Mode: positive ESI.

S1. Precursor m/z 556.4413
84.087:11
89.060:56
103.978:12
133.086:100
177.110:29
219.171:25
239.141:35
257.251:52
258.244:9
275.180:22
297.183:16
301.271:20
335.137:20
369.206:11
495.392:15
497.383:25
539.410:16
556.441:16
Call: [M+NH4]+ of C28H58O9; probably Octaethylene glycol monododecyl ether, CCCCCCCCCCCCOCCOCCOCCOCCOCCOCCOCCOCCO or a near isomer. Observed at 2.5 min.

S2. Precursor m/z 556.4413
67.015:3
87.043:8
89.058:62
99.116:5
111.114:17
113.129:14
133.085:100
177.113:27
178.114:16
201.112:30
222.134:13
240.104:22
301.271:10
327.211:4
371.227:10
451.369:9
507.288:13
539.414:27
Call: The ion is C28H62NO9+. Observed at 2.5 min.

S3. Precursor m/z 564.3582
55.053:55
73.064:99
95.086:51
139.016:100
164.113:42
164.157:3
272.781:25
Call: Best ion formula, uncertain: C24H54NO13+. This scan alone may not settle the call. Observed at 2.5 min.

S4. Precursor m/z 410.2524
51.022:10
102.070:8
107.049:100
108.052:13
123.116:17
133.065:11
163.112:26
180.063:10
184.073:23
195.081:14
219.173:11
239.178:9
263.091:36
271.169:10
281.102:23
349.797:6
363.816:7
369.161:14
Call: By mass alone: 163.112 C11H15O+, 123.116 C9H15+. Observed at 2.5 min.

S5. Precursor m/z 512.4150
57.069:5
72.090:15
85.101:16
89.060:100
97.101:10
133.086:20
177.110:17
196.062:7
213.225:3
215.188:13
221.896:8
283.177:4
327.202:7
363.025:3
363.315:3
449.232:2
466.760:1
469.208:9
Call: Tentatively Dodecylheptaglycol, CCCCCCCCCCCCOCCOCCOCCOCCOCCOCCOCCO or a related isomer (C26H54O8, [M+NH4]+). Class: Organooxygen compounds. Estimated probability 0.65. Observed at 2.5 min.
Chance of each structure for C26H54O8 [M+NH4]+: Dodecylheptaglycol, CCCCCCCCCCCCOCCOCCOCCOCCOCCOCCOCCO: 0.65; other: 0.35
Peak formulas, by exact mass: 85.101 C6H13+; 89.060 C4H9O2+; 97.101 C7H13+; 133.086 C6H13O3+; 327.202 C14H31O8+

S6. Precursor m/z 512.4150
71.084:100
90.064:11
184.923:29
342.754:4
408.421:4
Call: The ion is C26H58NO8+. This scan alone may not settle the call. Observed at 2.5 min.

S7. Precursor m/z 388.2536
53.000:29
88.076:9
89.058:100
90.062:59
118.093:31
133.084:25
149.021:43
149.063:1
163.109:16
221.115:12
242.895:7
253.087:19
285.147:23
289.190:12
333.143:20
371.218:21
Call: The ion is C16H38NO9+. This scan alone may not settle the call. Some main peaks are unassigned, so the spectrum may be mixed. Observed at 2.5 min.

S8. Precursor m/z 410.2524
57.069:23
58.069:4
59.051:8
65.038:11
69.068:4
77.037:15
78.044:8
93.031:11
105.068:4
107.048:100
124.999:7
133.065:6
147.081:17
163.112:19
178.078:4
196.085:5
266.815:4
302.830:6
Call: By mass alone: 163.112 C11H15O+, 65.038 C5H5+, 57.069 C4H9+. Observed at 2.5 min.

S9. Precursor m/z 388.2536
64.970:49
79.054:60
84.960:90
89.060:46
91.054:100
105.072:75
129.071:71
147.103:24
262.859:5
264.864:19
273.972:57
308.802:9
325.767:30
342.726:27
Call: The ion is C16H38NO9+. This scan alone may not settle the call. Some main peaks are unassigned, so the spectrum may be mixed. Observed at 2.5 min.

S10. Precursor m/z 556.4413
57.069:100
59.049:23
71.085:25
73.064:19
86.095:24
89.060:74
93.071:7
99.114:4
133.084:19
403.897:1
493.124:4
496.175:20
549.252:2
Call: [M+NH4]+ of C28H58O9; probably Octaethylene glycol monododecyl ether, CCCCCCCCCCCCOCCOCCOCCOCCOCCOCCOCCOCCO or a near isomer. Class: Organooxygen compounds. Estimated probability 0.70. Observed at 2.5 min.
Chance of each structure for C28H58O9 [M+NH4]+: Octaethylene glycol monododecyl ether, CCCCCCCCCCCCOCCOCCOCCOCCOCCOCCOCCOCCO: 0.70; other: 0.30
Peak formulas, by exact mass: 57.069 C4H9+; 59.049 C3H7O+; 71.085 C5H11+; 89.060 C4H9O2+; 93.071 C7H9+

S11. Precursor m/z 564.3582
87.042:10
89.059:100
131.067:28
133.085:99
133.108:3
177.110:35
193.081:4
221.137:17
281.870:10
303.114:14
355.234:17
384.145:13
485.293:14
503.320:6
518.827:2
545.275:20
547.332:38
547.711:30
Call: Tentatively dodecaethylene glycol, OCCOCCOCCOCCOCCOCCOCCOCCOCCOCCOCCOCCO (C24H50O13, [M+NH4]+). This scan alone may not settle the call. Estimated probability 0.70. Observed at 2.5 min.
Chance of each structure for C24H50O13 [M+NH4]+: dodecaethylene glycol, OCCOCCOCCOCCOCCOCCOCCOCCOCCOCCOCCOCCO: 0.70; OCCOCCOCCOCCOCCOCCCCOCCOCCOCCOCCOCCOO: 0.05; COC(COCCOCCOCCOCCOCCOCCOCCOCCOCCOCCO)OC: 0.03; other: 0.22
Peak formulas, by exact mass: 89.059 C4H9O2+; 133.085 C6H13O3+; 355.234 C16H35O8+; 485.293 C22H45O11+ loss of C2H9NO2; 547.332 C24H51O13+ loss of NH3

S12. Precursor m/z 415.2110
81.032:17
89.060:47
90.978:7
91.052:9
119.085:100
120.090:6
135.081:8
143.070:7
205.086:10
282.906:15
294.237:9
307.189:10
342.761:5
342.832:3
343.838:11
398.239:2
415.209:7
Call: C24H31O6+; most likely C24H30O6 as [M+H]+. No structure assigned. This scan alone may not settle the call. Estimated probability 0.76. Observed at 2.4 min.
Peak formulas, by exact mass: 119.085 C9H11+; 135.081 C9H11O+; 143.070 C7H11O3+; 205.086 C12H13O3+; 307.189 C18H27O4+; 415.209 C24H31O6+ (precursor)

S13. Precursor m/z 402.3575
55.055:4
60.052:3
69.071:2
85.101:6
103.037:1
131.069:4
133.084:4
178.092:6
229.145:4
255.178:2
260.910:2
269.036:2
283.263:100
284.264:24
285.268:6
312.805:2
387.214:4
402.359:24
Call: Tentatively 2-hexadecanoyloxyethyl-bis(2-hydroxyethyl)-methylazanium, CCCCCCCCCCCCCCCC(=O)OCC[N+](C)(CCO)CCO or a related isomer (C23H48NO4, [M]+). Estimated probability 0.68. Observed at 2.5 min.
Chance of each structure: 2-hexadecanoyloxyethyl-bis(2-hydroxyethyl)-methylazanium, CCCCCCCCCCCCCCCC(=O)OCC[N+](C)(CCO)CCO as [M]+: 0.68; 2-[2-[2-(methylamino)ethoxy]ethoxy]ethyl hexadecanoate, CCCCCCCCCCCCCCCC(=O)OCCOCCOCCNC as [M+H]+: 0.03; other: 0.29
Peak formulas, by exact mass: 85.101 C6H13+; 283.263 C18H35O2+; 402.359 C23H48NO4+ (precursor)

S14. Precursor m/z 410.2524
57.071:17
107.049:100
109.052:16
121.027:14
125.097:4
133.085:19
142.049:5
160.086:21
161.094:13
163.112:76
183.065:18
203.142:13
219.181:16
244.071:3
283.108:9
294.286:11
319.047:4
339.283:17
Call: By mass alone: 163.112 C11H15O+, 160.086 C9H10N3+, 142.049 C6H8NO3+. Observed at 2.5 min.

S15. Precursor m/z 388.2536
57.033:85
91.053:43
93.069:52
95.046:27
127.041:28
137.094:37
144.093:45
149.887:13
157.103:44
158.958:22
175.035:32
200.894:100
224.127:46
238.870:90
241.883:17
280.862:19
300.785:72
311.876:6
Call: The ion is C16H38NO9+. This scan alone may not settle the call. Some main peaks are unassigned, so the spectrum may be mixed. Observed at 2.5 min.

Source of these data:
Sample origin: Tunicata
Acquired on: 6545 Q-TOF LC/MS
Preparation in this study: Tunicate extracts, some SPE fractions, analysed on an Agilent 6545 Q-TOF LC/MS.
This injection: material: tunicate; method: Agilent 6545 Q-TOF LC/MS
Title: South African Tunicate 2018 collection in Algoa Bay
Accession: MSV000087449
